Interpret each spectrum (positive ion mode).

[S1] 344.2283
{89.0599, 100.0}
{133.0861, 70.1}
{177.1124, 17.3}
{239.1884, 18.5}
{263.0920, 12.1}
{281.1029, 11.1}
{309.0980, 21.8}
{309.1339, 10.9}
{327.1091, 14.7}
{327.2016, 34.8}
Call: Likely heptaethylene glycol, OCCOCCOCCOCCOCCOCCOCCO or a close isomer (C14H30O8, [M+NH4]+). Confidence 0.90. Elutes at 174 s.
Fragment ions: 327.2016 C14H31O8+ (loss of NH3); 177.1124 C8H17O4+ (loss of C6H17NO4); 133.0861 C6H13O3+; 89.0599 C4H9O2+
Possible structures for C14H30O8 [M+NH4]+ (probability): heptaethylene glycol, OCCOCCOCCOCCOCCOCCOCCO, p=0.15; other, p=0.85

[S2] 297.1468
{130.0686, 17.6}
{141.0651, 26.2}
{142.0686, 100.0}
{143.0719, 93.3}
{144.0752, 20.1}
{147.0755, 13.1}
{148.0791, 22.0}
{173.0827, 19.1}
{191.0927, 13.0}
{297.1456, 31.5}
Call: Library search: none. No formula scored well. Low-mass fragments fit 173.0827 C9H9N4+. Elutes at 162 s.

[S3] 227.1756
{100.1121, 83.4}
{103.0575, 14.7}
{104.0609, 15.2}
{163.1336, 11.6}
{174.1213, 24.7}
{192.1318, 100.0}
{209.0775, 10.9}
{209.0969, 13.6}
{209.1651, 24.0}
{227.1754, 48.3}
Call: Ion formula probably C12H23N2O2+. Elutes at 194 s.

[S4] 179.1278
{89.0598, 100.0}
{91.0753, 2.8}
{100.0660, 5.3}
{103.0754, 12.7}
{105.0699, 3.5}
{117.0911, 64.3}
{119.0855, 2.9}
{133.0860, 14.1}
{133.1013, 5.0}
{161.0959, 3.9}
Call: [M+H]+ of C8H18O4; best candidate, uncertain: 2-[2-(2-Ethoxyethoxy)ethoxy]ethanol, CCOCCOCCOCCO. Class: Organooxygen compounds. Confidence 0.59. Elutes at 177 s.
Fragment ions: 133.0860 C6H13O3+ (loss of C2H6O); 117.0911 C6H13O2+ (loss of C2H6O2); 103.0754 C5H11O2+ (loss of C3H8O2); 89.0598 C4H9O2+ (loss of C4H10O2)
Possible structures for C8H18O4 [M+H]+ (probability): 2-[2-(2-Ethoxyethoxy)ethoxy]ethanol, CCOCCOCCOCCO, p=0.59; 2-(2-(2-ethoxyethoxy)ethoxy)ethanol, COCCOCCOCCOC, p=0.10; other, p=0.31

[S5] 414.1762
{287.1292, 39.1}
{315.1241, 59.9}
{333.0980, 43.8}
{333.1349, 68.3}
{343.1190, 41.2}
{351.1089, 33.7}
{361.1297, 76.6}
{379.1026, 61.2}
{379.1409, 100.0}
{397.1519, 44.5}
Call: Likely formula C19H24O9 ([M+NH4]+, ion C19H28NO9+). Elutes at 219 s.

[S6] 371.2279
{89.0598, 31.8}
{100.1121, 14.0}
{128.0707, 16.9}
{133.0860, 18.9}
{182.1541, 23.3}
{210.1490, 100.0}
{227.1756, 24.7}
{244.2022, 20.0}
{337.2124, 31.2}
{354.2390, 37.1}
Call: Composition C16H35O9+; not identified further. Some main peaks are unassigned, so the spectrum may be mixed. Elutes at 206 s.

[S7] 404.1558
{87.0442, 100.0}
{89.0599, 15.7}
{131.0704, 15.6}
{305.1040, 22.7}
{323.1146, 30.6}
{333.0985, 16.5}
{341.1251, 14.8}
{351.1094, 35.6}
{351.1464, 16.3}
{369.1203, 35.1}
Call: Likely formula C17H22O10 ([M+NH4]+, ion C17H26NO10+). Elutes at 206 s.

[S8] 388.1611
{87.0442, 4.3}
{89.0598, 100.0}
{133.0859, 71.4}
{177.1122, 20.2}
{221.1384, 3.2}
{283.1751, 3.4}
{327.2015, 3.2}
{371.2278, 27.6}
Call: Likely formula C17H22O9 ([M+NH4]+, ion C17H26NO9+). Confidence 0.87. Elutes at 210 s.
Fragment ions: 177.1122 C8H17O4+; 133.0859 C6H13O3+; 89.0598 C4H9O2+; 87.0442 C4H7O2+

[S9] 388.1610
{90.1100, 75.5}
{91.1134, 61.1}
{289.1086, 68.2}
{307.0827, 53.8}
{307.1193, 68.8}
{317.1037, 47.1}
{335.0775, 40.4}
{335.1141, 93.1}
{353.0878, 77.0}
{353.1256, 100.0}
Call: Likely formula C17H22O9 ([M+NH4]+, ion C17H26NO9+). Elutes at 168 s.

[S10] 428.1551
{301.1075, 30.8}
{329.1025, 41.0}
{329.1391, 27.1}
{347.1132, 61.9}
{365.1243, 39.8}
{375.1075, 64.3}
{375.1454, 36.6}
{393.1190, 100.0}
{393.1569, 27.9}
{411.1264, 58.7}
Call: Likely formula C19H22O10 ([M+NH4]+, ion C19H26NO10+). Confidence 0.90. Elutes at 194 s.
Fragment ions: 393.1190 C19H21O9+ (loss of H2O + NH3); 375.1075 C19H19O8+ (loss of 2 H2O + NH3); 365.1243 C18H21O8+ (loss of CH5NO2); 347.1132 C18H19O7+ (loss of CH7NO3); 329.1025 C18H17O6+ (loss of CH9NO4); 301.1075 C17H17O5+ (loss of C2H9NO5)

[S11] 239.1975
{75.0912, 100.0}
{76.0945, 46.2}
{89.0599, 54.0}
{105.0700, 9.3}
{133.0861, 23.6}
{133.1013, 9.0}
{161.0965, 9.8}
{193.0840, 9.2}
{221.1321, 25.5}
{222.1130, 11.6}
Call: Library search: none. No formula scored well. Low-mass fragments fit 89.0599 C4H9O2+, 75.0912 C3H11N2+. Elutes at 167 s.

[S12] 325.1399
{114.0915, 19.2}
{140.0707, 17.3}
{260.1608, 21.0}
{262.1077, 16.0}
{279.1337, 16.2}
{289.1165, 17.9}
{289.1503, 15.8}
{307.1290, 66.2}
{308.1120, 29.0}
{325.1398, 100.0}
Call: Ion formula probably C15H21N2O6+. Confidence 0.69. Elutes at 161 s.
Fragment ions: 325.1398 C15H21N2O6+ (precursor); 307.1290 C15H19N2O5+ (loss of H2O); 279.1337 C14H19N2O4+ (loss of CH2O2); 262.1077 C14H16NO4+ (loss of CH5NO2); 140.0707 C7H10NO2+ (loss of C8H11NO4); 114.0915 C6H12NO+

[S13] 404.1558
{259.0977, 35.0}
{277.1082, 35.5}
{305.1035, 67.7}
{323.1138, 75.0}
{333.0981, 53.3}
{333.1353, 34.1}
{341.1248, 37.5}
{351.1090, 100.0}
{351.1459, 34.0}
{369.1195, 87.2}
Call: Likely formula C17H22O10 ([M+NH4]+, ion C17H26NO10+). Confidence 0.98. Elutes at 189 s.
Fragment ions: 369.1195 C17H21O9+ (loss of H2O + NH3); 333.0981 C17H17O7+ (loss of H9NO3); 323.1138 C16H19O7+ (loss of CH7NO3); 277.1082 C15H17O5+ (loss of C2H9NO5)

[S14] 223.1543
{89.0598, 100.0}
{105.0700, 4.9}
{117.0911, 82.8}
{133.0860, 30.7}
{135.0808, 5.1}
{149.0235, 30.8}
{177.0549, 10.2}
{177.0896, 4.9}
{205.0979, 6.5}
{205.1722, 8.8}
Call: [M+H]+ of C10H22O5; best candidate, uncertain: 3,6,9,12-Tetraoxatetradecan-1-ol, CCOCCOCCOCCOCCO. Class: Organooxygen compounds. Confidence 0.57. Elutes at 216 s.
Fragment ions: 135.0808 C9H11O+ (loss of CH12O4); 133.0860 C6H13O3+ (loss of C4H10O2); 117.0911 C6H13O2+ (loss of C4H10O3); 105.0700 C8H9+ (loss of C2H14O5); 89.0598 C4H9O2+ (loss of C6H14O3)
Possible structures for C10H22O5 [M+H]+ (probability): 3,6,9,12-Tetraoxatetradecan-1-ol, CCOCCOCCOCCOCCO, p=0.57; other, p=0.43

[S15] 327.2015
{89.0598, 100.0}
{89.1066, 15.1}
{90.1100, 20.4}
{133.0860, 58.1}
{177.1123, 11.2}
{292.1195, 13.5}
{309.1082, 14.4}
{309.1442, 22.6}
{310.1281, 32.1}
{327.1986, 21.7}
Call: C14H30O8, seen as [M+H]+; assigned to heptaethylene glycol, OCCOCCOCCOCCOCCOCCOCCO. This scan alone may not settle the call. Confidence 0.93. Elutes at 180 s.
Fragment ions: 327.1986 C14H31O8+ (precursor); 177.1123 C8H17O4+ (*CCOCCOCCOCCO); 133.0860 C6H13O3+ (*CCOCCOCCO); 89.0598 C4H9O2+ (*CCOCCO)
Possible structures for C14H30O8 [M+H]+ (probability): heptaethylene glycol, OCCOCCOCCOCCOCCOCCOCCO, p=0.93; other, p=0.07

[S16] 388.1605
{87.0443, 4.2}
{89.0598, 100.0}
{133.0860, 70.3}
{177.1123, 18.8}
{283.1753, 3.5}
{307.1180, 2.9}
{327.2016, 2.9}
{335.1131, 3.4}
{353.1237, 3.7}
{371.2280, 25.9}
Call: Likely formula C17H22O9 ([M+NH4]+, ion C17H26NO9+). Confidence 0.87. Elutes at 203 s.
Fragment ions: 177.1123 C8H17O4+; 133.0860 C6H13O3+; 89.0598 C4H9O2+; 87.0443 C4H7O2+

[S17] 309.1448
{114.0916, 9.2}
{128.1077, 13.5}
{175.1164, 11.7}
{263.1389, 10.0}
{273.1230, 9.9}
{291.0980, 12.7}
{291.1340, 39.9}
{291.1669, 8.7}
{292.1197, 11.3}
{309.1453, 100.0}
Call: Likely formula C15H20N2O5 ([M+H]+, ion C15H21N2O5+). Confidence 0.77. Elutes at 163 s.
Fragment ions: 309.1453 C15H21N2O5+ (precursor); 291.1340 C15H19N2O4+ (loss of H2O); 273.1230 C15H17N2O3+ (loss of 2 H2O); 263.1389 C14H19N2O3+ (loss of CH2O2); 128.1077 C7H14NO+ (loss of C8H7NO4); 114.0916 C6H12NO+ (loss of C9H9NO4)

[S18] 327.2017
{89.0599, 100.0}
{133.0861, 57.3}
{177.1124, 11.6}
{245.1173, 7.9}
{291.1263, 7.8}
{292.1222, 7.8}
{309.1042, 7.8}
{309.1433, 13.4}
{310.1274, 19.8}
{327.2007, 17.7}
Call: [M+H]+ of C14H30O8; best candidate, uncertain: heptaethylene glycol, OCCOCCOCCOCCOCCOCCOCCO. This scan alone may not settle the call. Confidence 0.58. Elutes at 204 s.
Fragment ions: 327.2007 C14H31O8+ (precursor); 177.1124 C8H17O4+ (loss of C6H14O4); 133.0861 C6H13O3+ (loss of C8H18O5); 89.0599 C4H9O2+
Possible structures for C14H30O8 [M+H]+ (probability): heptaethylene glycol, OCCOCCOCCOCCOCCOCCOCCO, p=0.58; other, p=0.42

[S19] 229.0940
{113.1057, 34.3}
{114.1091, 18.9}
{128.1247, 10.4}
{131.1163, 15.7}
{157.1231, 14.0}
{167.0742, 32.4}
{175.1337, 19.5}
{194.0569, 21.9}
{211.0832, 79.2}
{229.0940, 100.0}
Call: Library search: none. No formula scored well. Losses from the precursor: H2O to 211.0832, H2O + NH3 to 194.0569, H3PO4 to 131.1163. Elutes at 204 s.

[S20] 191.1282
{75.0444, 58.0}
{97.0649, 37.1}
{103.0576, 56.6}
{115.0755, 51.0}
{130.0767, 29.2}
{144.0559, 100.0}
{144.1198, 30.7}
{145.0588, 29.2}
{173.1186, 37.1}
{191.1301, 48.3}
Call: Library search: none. No formula scored well. Losses from the precursor: H2O to 173.1186. Low-mass fragments fit 115.0755 C6H11O2+, 75.0444 C3H7O2+. Elutes at 187 s.

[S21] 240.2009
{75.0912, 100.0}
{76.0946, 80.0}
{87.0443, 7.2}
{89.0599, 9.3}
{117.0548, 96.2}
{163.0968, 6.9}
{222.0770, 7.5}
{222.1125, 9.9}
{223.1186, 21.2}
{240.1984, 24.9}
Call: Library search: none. No formula scored well. Low-mass fragments fit 75.0912 C3H11N2+. Elutes at 166 s.

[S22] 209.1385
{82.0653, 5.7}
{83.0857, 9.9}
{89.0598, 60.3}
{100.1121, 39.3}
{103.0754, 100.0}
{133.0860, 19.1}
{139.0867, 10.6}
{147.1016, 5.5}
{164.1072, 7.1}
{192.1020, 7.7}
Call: [M+H]+ of C9H20O5; best candidate, uncertain: COCCOCCOCCOCCO. Confidence 0.57. Elutes at 171 s.
Fragment ions: 147.1016 C7H15O3+ (loss of C2H6O2); 133.0860 C6H13O3+ (loss of C3H8O2); 103.0754 C5H11O2+ (loss of C4H10O3); 89.0598 C4H9O2+ (loss of C5H12O3); 83.0857 C6H11+ (loss of C3H10O5)
Possible structures for C9H20O5 [M+H]+ (probability): COCCOCCOCCOCCO, p=0.57; other, p=0.43

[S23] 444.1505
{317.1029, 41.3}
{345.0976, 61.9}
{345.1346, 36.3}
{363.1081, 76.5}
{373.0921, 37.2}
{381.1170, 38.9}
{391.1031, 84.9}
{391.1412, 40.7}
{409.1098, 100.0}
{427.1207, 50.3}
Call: Composition C19H26NO11+; not identified further. Confidence 1.00. Elutes at 168 s.
Fragment ions: 391.1031 C19H19O9+ (loss of 2 H2O + NH3); 373.0921 C19H17O8+ (loss of H9NO3); 363.1081 C18H19O8+ (loss of CH7NO3); 345.0976 C18H17O7+ (loss of CH9NO4); 317.1029 C17H17O6+ (loss of C2H9NO5)

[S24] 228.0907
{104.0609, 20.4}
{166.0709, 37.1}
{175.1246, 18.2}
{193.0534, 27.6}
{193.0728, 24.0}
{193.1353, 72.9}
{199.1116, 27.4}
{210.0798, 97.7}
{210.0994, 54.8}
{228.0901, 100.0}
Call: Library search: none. No formula scored well. Losses from the precursor: H2O to 210.0798, H2O + NH3 to 193.0534. Elutes at 197 s.

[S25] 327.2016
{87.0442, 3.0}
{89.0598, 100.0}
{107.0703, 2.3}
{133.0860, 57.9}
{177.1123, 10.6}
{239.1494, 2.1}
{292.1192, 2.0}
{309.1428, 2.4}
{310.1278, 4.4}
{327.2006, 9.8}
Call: Tentatively heptaethylene glycol, OCCOCCOCCOCCOCCOCCOCCO or a related isomer (C14H30O8, [M+H]+). Confidence 0.70. Elutes at 192 s.
Fragment ions: 327.2006 C14H31O8+ (precursor); 177.1123 C8H17O4+ (loss of C6H14O4); 133.0860 C6H13O3+ (loss of C8H18O5); 89.0598 C4H9O2+
Possible structures for C14H30O8 [M+H]+ (probability): heptaethylene glycol, OCCOCCOCCOCCOCCOCCOCCO, p=0.14; other, p=0.86

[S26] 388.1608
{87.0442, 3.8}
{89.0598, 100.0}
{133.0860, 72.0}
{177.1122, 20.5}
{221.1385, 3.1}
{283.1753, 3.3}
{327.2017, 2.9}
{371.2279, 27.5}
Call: Likely formula C17H22O9 ([M+NH4]+, ion C17H26NO9+). Confidence 0.87. Elutes at 217 s.
Fragment ions: 177.1122 C8H17O4+; 133.0860 C6H13O3+; 89.0598 C4H9O2+

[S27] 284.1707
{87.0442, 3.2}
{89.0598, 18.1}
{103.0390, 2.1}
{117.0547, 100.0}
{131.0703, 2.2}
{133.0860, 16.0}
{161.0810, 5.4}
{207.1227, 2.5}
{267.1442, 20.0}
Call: [M+NH4]+ of C11H22O7; best candidate, uncertain: COC(=O)COCCOCCOCCOCCO. Confidence 0.69. Elutes at 206 s.
Fragment ions: 267.1442 C11H23O7+ (loss of NH3); 133.0860 C6H13O3+ (loss of C5H13NO4); 117.0547 C5H9O3+ (loss of C6H17NO4); 89.0598 C4H9O2+ (loss of C7H17NO5)
Possible structures for C11H22O7 [M+NH4]+ (probability): COC(=O)COCCOCCOCCOCCO, p=0.69; other, p=0.31

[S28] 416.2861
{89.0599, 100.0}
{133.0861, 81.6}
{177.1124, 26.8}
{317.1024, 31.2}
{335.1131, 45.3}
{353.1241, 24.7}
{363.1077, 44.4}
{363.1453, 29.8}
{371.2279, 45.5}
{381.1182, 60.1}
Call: Composition C18H42NO9+; not identified further. This scan alone may not settle the call. Some main peaks are unassigned, so the spectrum may be mixed. Elutes at 212 s.

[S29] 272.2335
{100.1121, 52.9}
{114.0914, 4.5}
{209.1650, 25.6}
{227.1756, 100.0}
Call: Ion formula probably C14H30N3O2+. This scan alone may not settle the call. Confidence 0.73. Elutes at 171 s.
Fragment ions: 227.1756 C12H23N2O2+ (loss of C2H7N); 209.1650 C12H21N2O+ (loss of C2H9NO); 114.0914 C6H12NO+ (loss of C8H18N2O); 100.1121 C6H14N+ (loss of C8H16N2O2)

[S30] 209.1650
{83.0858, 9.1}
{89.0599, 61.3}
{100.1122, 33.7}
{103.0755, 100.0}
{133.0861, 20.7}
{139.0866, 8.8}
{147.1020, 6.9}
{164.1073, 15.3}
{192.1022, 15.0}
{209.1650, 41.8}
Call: Composition C12H21N2O+; not identified further. This scan alone may not settle the call. Some main peaks are unassigned, so the spectrum may be mixed. Elutes at 168 s.

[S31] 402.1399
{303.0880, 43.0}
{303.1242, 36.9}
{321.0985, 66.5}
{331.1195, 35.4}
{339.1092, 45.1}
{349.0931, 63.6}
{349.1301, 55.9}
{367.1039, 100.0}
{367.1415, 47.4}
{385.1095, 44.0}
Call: Likely formula C17H20O10 ([M+NH4]+, ion C17H24NO10+). Elutes at 170 s.

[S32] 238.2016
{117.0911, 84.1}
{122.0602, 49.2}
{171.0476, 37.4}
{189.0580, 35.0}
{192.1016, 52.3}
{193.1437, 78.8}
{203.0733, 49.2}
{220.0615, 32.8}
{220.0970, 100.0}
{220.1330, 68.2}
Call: Ion formula probably C11H28NO4+. This scan alone may not settle the call. Elutes at 207 s.

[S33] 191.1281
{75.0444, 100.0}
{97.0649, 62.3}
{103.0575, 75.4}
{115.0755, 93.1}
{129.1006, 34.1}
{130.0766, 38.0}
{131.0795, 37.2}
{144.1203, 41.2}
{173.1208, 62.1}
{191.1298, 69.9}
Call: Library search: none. No formula scored well. Low-mass fragments fit 115.0755 C6H11O2+, 75.0444 C3H7O2+. Elutes at 193 s.

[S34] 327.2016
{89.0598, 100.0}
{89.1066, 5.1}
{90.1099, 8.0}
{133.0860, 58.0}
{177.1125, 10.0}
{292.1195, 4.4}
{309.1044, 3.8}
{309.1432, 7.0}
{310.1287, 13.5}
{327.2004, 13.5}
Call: Tentatively heptaethylene glycol, OCCOCCOCCOCCOCCOCCOCCO or a related isomer (C14H30O8, [M+H]+). Confidence 0.69. Elutes at 186 s.
Fragment ions: 327.2004 C14H31O8+ (precursor); 177.1125 C8H17O4+ (loss of C6H14O4); 133.0860 C6H13O3+ (loss of C8H18O5); 89.0598 C4H9O2+
Possible structures for C14H30O8 [M+H]+ (probability): heptaethylene glycol, OCCOCCOCCOCCOCCOCCOCCO, p=0.14; other, p=0.86

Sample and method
Source given for the study: environmental samples
Acquired on: Q Exactive
Study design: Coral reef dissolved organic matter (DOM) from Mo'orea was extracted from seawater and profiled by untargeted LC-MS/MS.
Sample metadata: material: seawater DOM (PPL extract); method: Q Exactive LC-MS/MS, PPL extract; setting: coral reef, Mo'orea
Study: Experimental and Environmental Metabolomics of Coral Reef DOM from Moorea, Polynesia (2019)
